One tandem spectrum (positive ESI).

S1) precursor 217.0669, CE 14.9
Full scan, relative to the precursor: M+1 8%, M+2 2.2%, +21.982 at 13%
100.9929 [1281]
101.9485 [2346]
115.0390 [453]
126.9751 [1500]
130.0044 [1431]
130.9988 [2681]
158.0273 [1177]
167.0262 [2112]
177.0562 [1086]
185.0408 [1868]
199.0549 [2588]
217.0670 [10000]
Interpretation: Precursor loses CH4O to 185.0408. Tentative composition C7H14NaO6+. This spectrum alone may not be enough to confirm it. RT 69 s.

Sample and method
Species: Homo sapiens
Acquired on: Agilent 6550 QTOF
Material: follicular fluid
Method: RPLC positive mode
Clinical group: unexplained infertility
Run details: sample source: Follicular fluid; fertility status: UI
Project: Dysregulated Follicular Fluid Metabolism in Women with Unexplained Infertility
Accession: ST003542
